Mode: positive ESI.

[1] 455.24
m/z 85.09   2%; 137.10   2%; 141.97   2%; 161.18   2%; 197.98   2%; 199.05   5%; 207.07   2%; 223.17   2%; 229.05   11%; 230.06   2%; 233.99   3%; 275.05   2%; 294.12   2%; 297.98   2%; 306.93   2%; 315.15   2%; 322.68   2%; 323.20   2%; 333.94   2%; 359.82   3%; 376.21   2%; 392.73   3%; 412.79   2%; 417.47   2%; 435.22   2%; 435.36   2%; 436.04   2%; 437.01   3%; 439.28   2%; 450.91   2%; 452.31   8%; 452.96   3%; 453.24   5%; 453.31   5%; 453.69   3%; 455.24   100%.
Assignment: Best ion formula, uncertain: C25H36NaO6+. tR 843 s.

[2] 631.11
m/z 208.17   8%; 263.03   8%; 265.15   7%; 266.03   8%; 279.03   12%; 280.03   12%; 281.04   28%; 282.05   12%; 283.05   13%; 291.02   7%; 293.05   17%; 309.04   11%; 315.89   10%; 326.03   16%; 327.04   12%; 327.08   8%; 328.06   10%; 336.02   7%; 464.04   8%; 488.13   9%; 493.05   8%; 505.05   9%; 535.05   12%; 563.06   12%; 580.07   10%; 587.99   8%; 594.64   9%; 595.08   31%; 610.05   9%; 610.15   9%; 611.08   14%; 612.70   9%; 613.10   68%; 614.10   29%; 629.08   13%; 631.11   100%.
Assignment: Best ion formula, uncertain: C30H24NaO14+. tR 778 s.

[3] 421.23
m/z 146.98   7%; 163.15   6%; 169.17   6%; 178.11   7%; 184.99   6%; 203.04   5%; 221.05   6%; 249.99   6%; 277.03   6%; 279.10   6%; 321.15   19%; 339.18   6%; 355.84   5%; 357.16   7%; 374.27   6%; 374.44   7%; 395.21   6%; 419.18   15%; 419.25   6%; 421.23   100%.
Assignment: Best ion formula, uncertain: C18H39NaO7P+. tR 907 s.

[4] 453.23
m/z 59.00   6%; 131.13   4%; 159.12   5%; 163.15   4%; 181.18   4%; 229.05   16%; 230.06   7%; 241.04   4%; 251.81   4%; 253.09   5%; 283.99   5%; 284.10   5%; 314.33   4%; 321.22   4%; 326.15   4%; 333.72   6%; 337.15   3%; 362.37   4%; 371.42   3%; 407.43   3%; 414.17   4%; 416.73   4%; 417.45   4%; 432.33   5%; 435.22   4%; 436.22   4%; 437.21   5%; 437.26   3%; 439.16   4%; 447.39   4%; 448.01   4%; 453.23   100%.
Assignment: Best ion formula, uncertain: C25H34NaO6+. tR 813 s.

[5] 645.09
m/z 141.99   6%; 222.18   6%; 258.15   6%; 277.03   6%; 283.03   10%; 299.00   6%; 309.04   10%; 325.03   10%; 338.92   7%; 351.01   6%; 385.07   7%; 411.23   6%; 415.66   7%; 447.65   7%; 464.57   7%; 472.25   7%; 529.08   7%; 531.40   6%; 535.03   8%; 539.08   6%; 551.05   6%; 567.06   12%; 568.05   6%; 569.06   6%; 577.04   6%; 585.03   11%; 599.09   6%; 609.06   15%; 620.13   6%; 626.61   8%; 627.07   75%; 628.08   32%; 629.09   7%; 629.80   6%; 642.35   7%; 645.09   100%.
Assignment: Best ion formula, uncertain: C30H22NaO15+. tR 708 s.

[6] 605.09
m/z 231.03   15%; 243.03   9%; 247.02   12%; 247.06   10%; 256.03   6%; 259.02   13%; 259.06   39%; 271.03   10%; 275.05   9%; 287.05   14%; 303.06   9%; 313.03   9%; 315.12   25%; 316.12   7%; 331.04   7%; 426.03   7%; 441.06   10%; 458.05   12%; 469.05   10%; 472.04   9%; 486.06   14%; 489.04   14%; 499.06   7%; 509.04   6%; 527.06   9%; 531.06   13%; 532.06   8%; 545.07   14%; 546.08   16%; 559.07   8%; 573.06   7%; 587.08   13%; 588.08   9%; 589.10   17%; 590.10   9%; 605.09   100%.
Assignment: Best ion formula, uncertain: C30H21O14+. This scan alone may not settle the call. tR 710 s.

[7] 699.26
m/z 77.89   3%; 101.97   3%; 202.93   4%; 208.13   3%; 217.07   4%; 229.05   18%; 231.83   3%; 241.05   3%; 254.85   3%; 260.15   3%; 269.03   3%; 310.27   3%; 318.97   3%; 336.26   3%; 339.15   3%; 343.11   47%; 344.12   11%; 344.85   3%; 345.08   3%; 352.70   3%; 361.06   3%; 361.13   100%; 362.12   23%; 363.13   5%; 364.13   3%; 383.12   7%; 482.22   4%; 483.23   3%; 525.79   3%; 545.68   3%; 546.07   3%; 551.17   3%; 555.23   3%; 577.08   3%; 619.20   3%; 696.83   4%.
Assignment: Best ion formula, uncertain: C34H44NaO14+. This scan alone may not settle the call. tR 662 s.

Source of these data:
Study organism: Microbial and fungal isolates from lichen
MS platform: maXis
Study design: Microbial isolates (bacteria, fungi, cyanobacteria) were cultured from a Peltigera hymenina lichen on different agar media and extracted for LC-MS/MS. The data were co-networked with lichen scrape spectra to assign molecules to producer microbes.
Preparation in this study: Agar plugs extracted with 4:1 ethyl acetate-methanol plus 0.1% TFA, sonicated, dried, resuspended in acetonitrile; UHPLC Kinetex C18 with water/acetonitrile formic acid gradient, maXis Q-TOF, ESI positive, data-dependent MS/MS.
Material: agar culture extract
Study: Lichen isolates
